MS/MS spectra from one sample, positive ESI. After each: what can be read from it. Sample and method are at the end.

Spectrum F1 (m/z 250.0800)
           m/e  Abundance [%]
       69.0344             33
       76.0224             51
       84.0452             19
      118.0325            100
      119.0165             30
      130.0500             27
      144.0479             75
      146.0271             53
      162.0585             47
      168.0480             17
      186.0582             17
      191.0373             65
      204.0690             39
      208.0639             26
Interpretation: Small ions: 130.0500 C5H8NO3+, 84.0452 C4H6NO+, 69.0344 C4H5O+. Formula: undetermined. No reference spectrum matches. Eluted at 510 s.

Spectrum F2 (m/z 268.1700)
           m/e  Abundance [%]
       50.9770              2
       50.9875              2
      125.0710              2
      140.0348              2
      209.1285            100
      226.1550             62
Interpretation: Ion formula probably C13H22N3O3+. Eluted at 553 s.
Peak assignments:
226.1550 C11H20N3O2+ loss of C2H2O
209.1285 C11H17N2O2+ loss of C2H5NO

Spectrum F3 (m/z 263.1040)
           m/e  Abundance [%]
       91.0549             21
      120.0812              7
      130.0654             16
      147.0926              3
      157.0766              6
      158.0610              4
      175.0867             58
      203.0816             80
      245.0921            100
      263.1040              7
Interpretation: [M+H]+ of C13H14N2O4; a weak lead is O=C(O)CC1NC(=O)C(Cc2ccccc2)NC1=O or something close to it. Class: Carboxylic acids and derivatives. Eluted at 625 s.
Candidates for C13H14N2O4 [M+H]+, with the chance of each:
O=C(O)CC1NC(=O)C(Cc2ccccc2)NC1=O (65%)
not listed (35%)
Peak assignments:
263.1040 C13H15N2O4+ (precursor)
245.0921 C13H13N2O3+ loss of H2O
203.0816 C11H11N2O2+ loss of C2H4O2
175.0867 C10H11N2O+ loss of C3H4O3
157.0766 C10H9N2+
130.0654 C9H8N+
120.0812 C8H10N+
91.0549 C7H7+

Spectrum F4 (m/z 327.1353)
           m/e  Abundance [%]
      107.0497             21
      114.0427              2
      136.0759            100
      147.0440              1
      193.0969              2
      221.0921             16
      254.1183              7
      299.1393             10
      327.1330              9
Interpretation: [M+H]+ of C18H18N2O4; a weak lead is O=C1NC(Cc2ccc(O)cc2)C(=O)NC1Cc1ccc(O)cc1 or something close to it. Eluted at 634 s.
Candidates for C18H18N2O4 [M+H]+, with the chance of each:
O=C1NC(Cc2ccc(O)cc2)C(=O)NC1Cc1ccc(O)cc1 (46%)
not listed (54%)
Peak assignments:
327.1330 C18H19N2O4+ (precursor)
299.1393 C17H19N2O3+ loss of CO
254.1183 C16H16NO2+ loss of C2H3NO2
221.0921 C11H13N2O3+
136.0759 C8H10NO+
107.0497 C7H7O+

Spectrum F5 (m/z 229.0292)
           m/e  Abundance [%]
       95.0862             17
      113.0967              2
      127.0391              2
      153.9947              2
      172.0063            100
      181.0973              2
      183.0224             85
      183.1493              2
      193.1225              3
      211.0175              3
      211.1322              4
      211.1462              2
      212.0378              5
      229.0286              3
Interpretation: C8H9N2O4S+; most likely C8H8N2O4S as [M+H]+. No structure assigned. Eluted at 644 s.
Candidates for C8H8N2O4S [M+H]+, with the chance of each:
CC(=O)c1nc(C(=O)NCC(=O)O)cs1 (in silico) (20%)
not listed (80%)
Peak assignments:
229.0286 C8H9N2O4S+ (precursor)
183.0224 C7H7N2O2S+ loss of CH2O2
172.0063 C6H6NO3S+ loss of C2H3NO

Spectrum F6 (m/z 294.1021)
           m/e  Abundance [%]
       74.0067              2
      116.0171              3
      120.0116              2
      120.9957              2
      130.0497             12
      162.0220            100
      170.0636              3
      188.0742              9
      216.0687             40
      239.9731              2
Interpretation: Candidate ion formulas, none certain: C11H20NO6S+ (score 0.80, explains 96%). Top candidate: [M+H]+ of C11H19NO6S. Assuming C11H20NO6S+: fragment formulas: 216.0687 C9H14NO3S+, 188.0742 C8H14NO2S+, 162.0220 C5H8NO3S+, 130.0497 C5H8NO3+. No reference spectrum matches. Eluted at 712 s.

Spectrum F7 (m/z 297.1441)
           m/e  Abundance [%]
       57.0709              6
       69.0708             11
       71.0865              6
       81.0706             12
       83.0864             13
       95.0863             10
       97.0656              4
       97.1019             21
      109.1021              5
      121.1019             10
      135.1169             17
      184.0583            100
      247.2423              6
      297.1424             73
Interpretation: C12H22N2NaO5+; most likely C12H22N2O5 as [M+Na]+. No structure assigned. Eluted at 745 s.
Peak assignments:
297.1424 C12H22N2NaO5+ (precursor)
184.0583 C6H11NNaO4+
135.1169 C10H15+
121.1019 C9H13+
109.1021 C8H13+
97.1019 C7H13+
97.0656 C6H9O+
95.0863 C7H11+
83.0864 C6H11+
81.0706 C6H9+
71.0865 C5H11+
69.0708 C5H9+
57.0709 C4H9+

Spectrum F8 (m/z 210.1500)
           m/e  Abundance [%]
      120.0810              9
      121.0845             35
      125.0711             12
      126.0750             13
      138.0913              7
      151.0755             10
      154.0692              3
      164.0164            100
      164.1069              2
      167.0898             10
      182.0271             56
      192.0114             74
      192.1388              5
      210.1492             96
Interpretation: Ion formula probably C12H20NO2+. The call may need more than this one scan. Much of the strong signal is not assigned to this ion. Eluted at 750 s.

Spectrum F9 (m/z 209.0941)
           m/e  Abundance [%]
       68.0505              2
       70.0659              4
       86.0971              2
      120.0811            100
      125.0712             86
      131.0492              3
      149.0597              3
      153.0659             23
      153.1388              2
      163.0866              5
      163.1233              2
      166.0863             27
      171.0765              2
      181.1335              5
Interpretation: Tentatively N-carbamoylphenylalanine, NC(=O)NC(Cc1ccccc1)C(=O)O (C10H12N2O3, [M+H]+). Eluted at 751 s.
Candidates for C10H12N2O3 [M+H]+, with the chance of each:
N-carbamoylphenylalanine, NC(=O)NC(Cc1ccccc1)C(=O)O (69%)
not listed (31%)
Peak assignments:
166.0863 C9H12NO2+ loss of HNCO
163.0866 C9H11N2O+ loss of CH2O2
153.0659 C7H9N2O2+ loss of C3H4O
125.0712 C6H9N2O+ loss of C4H4O2
120.0811 C8H10N+ loss of C2H3NO3

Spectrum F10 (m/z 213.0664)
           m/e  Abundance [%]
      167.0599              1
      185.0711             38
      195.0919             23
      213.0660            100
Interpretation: C12H9N2O2+; most likely C12H8N2O2 as [M+H]+. No structure assigned. Eluted at 758 s.
Peak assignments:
213.0660 C12H9N2O2+ (precursor)
185.0711 C11H9N2O+ loss of CO

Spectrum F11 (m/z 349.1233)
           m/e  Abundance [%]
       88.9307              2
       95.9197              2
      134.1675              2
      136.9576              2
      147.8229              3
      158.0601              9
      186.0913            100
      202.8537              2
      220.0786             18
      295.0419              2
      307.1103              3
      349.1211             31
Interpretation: C17H21N2O4S+; most likely C17H20N2O4S as [M+H]+. No structure assigned. Eluted at 777 s.
Peak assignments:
349.1211 C17H21N2O4S+ (precursor)
220.0786 C12H14NOS+
186.0913 C12H12NO+
158.0601 C10H8NO+

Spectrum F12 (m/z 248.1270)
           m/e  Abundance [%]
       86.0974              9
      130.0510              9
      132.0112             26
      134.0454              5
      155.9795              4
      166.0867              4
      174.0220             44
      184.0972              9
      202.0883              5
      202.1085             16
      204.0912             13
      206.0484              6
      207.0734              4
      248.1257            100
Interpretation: The ion is C12H19NNaO3+. This ion alone may not settle the call. Eluted at 788 s.

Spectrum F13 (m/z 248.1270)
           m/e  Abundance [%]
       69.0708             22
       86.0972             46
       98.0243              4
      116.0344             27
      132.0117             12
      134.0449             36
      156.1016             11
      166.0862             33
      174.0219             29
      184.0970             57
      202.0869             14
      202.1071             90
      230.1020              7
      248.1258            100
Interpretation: C12H19NNaO3+; most likely C12H19NO3 as [M+Na]+. No structure assigned. This ion alone may not settle the call. Eluted at 813 s.
Peak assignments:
248.1258 C12H19NNaO3+ (precursor)
184.0970 C9H14NO3+ loss of C3H5Na
166.0862 C9H12NO2+ loss of C3H7NaO
156.1016 C8H14NO2+ loss of C4H5NaO
116.0344 C4H6NO3+
98.0243 C4H4NO2+
86.0972 C5H12N+
69.0708 C5H9+

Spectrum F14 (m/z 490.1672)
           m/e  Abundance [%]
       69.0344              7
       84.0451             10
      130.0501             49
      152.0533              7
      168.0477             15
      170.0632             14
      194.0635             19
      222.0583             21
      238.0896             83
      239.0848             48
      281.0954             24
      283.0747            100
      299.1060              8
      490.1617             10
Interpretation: Small ions: 130.0501 C5H8NO3+, 84.0451 C4H6NO+, 69.0344 C4H5O+. Candidate ion formulas, none certain: C23H28N3O7S+ (score 0.10, explains 100%). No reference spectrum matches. Eluted at 815 s.

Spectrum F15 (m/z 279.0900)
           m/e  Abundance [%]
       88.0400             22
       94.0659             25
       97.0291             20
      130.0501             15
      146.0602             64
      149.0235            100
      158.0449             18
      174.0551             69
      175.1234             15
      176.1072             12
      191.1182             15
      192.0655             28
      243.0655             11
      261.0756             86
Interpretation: Small ions: 97.0291 C5H5O2+, 94.0659 C6H8N+, 88.0400 C3H6NO2+. Formula: undetermined. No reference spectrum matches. Eluted at 817 s.

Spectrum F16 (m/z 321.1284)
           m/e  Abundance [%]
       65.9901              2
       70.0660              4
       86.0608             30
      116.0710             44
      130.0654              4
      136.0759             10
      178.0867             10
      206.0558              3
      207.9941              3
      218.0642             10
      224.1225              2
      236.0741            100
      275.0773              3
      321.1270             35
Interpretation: Ion formula probably C16H21N2O3S+. Eluted at 832 s.
Peak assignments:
321.1270 C16H21N2O3S+ (precursor)
236.0741 C12H14NO2S+ loss of C4H7NO
218.0642 C12H12NOS+
178.0867 C10H12NO2+
136.0759 C8H10NO+
116.0710 C5H10NO2+
86.0608 C4H8NO+
70.0660 C4H8N+

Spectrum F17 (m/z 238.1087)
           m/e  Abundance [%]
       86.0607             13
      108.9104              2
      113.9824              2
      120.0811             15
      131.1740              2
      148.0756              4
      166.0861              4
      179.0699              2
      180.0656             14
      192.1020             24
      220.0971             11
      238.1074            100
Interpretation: [M+H]+ of C12H15NO4; a weak lead is N-lactoyl-phenylalanine, CC(O)C(=O)NC(Cc1ccccc1)C(=O)O or something close to it. Eluted at 837 s.
Candidates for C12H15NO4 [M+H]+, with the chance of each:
N-lactoyl-phenylalanine, CC(O)C(=O)NC(Cc1ccccc1)C(=O)O (33%)
4-[(2-hydroxy-2-phenylacetyl)amino]butanoic acid, O=C(O)CCCNC(=O)C(O)c1ccccc1 (3%)
not listed (64%)
Peak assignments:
238.1074 C12H16NO4+ (precursor)
220.0971 C12H14NO3+ loss of H2O
192.1020 C11H14NO2+ loss of CH2O2
180.0656 C9H10NO3+ loss of C3H6O
179.0699 C10H11O3+ loss of C2H5NO
166.0861 C9H12NO2+ loss of C3H4O2
148.0756 C9H10NO+ loss of C3H6O3
120.0811 C8H10N+
113.9824 C3NO4+
86.0607 C4H8NO+

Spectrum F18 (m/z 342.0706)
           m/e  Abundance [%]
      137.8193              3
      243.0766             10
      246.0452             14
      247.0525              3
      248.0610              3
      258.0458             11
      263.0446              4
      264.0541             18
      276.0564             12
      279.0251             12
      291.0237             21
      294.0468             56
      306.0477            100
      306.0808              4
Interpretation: Neutral losses: 2 H2O to 306.0477. Formula: undetermined. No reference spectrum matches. Eluted at 840 s.

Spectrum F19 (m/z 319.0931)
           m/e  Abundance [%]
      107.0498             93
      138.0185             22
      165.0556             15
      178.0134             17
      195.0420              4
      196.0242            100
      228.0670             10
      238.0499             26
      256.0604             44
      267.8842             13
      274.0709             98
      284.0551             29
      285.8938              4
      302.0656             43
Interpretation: C15H15N2O6+; most likely C15H14N2O6 as [M+H]+. No structure assigned. Eluted at 855 s.
Peak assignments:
302.0656 C15H12NO6+ loss of NH3
284.0551 C15H10NO5+ loss of H2O + NH3
274.0709 C14H12NO5+ loss of CH3NO
256.0604 C14H10NO4+ loss of CH5NO2
238.0499 C14H8NO3+ loss of CH7NO3
228.0670 C13H10NO3+ loss of C2H5NO3
196.0242 C8H6NO5+
165.0556 C9H9O3+
138.0185 C6H4NO3+
107.0498 C7H7O+

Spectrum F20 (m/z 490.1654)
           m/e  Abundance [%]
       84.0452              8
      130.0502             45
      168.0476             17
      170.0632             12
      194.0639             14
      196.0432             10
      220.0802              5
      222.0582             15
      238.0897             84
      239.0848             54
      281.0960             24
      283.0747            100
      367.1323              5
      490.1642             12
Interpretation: Small ions: 130.0502 C5H8NO3+, 84.0452 C4H6NO+. Formula: undetermined. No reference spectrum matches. Eluted at 876 s.

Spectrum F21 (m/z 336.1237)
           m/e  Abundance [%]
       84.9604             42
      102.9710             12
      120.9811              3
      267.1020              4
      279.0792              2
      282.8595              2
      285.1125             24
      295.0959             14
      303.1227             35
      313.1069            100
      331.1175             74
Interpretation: Reads as calcium adduct ion (CaC14H22N3O4+). Eluted at 882 s.

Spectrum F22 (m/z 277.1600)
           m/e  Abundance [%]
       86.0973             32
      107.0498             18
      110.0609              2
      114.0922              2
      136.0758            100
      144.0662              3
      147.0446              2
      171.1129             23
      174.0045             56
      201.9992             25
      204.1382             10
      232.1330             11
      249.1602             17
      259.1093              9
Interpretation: Small ions: 107.0498 C7H7O+, 86.0973 C5H12N+. Formula: undetermined. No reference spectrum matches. Eluted at 888 s.

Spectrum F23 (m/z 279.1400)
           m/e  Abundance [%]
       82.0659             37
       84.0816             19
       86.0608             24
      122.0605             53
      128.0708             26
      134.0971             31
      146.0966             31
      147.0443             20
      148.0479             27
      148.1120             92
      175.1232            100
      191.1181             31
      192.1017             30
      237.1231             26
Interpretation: Small ions: 86.0608 C4H8NO+, 84.0816 C5H10N+, 82.0659 C5H8N+. Formula: undetermined. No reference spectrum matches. Eluted at 925 s.

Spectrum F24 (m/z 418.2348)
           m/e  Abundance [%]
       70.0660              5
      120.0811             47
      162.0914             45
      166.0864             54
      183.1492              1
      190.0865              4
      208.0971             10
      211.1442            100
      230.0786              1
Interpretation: C22H32N3O5+; most likely C22H31N3O5 as [M+H]+. No structure assigned. Eluted at 958 s.
Peak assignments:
211.1442 C11H19N2O2+
208.0971 C11H14NO3+
190.0865 C11H12NO2+
166.0864 C9H12NO2+
162.0914 C10H12NO+
120.0811 C8H10N+
70.0660 C4H8N+

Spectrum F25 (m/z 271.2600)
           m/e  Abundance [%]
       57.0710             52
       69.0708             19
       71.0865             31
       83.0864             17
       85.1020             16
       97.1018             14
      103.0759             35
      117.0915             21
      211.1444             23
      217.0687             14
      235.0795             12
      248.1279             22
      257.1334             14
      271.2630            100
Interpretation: Small ions: 71.0865 C5H11+, 69.0708 C5H9+, 57.0710 C4H9+. Formula: undetermined. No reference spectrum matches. Eluted at 967 s.

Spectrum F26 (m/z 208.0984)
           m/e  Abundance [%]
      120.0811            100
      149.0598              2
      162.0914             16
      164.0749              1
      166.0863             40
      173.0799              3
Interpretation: Likely N-acetylphenylalanine, CC(=O)NC(Cc1ccccc1)C(=O)O or a close isomer (C11H13NO3, [M+H]+). Eluted at 969 s.
Candidates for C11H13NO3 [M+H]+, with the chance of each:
N-acetylphenylalanine, CC(=O)NC(Cc1ccccc1)C(=O)O (46%)
not listed (54%)
Peak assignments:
166.0863 C9H12NO2+ loss of C2H2O
162.0914 C10H12NO+ loss of CH2O2
120.0811 C8H10N+ loss of C3H4O3

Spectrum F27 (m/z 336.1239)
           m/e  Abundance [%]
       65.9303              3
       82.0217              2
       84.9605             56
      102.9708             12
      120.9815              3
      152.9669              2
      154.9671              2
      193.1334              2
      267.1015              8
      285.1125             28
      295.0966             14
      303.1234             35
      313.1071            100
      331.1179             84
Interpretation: Reads as calcium adduct ion (CaC14H22N3O4+). Eluted at 971 s.

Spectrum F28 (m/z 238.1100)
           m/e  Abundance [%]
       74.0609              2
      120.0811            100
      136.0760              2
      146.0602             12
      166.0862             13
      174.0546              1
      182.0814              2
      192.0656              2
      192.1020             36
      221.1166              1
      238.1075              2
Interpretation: Tentatively N-lactoyl-phenylalanine, CC(O)C(=O)NC(Cc1ccccc1)C(=O)O (C12H15NO4, [M+H]+). Class: Carboxylic acids and derivatives. Eluted at 992 s.
Candidates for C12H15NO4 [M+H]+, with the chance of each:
N-lactoyl-phenylalanine, CC(O)C(=O)NC(Cc1ccccc1)C(=O)O (58%)
3-hydroxypropionyl phenylalanine, O=C(CCO)NC(Cc1ccccc1)C(=O)O (7%)
not listed (35%)
Peak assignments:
238.1075 C12H16NO4+ (precursor)
192.1020 C11H14NO2+ loss of CH2O2
166.0862 C9H12NO2+ loss of C3H4O2
146.0602 C9H8NO+ loss of C3H8O3
120.0811 C8H10N+

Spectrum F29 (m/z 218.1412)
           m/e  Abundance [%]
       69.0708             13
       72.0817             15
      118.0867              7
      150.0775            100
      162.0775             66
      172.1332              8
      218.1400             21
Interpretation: The ion is C11H16N5+. A better scan would help confirm this. Eluted at 1013 s.
Peak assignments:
218.1400 C11H16N5+ (precursor)
162.0775 C7H8N5+ loss of C4H8
150.0775 C6H8N5+ loss of C5H8
72.0817 C4H10N+
69.0708 C5H9+

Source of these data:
Organism: Streptomyces coelicolor
Acquired on: Diones UltiMate 3000
Study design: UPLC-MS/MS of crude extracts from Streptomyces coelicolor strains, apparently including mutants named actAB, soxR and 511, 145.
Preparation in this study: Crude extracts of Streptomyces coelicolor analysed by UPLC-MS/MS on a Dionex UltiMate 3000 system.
Dataset: Streptomyces data August 2019
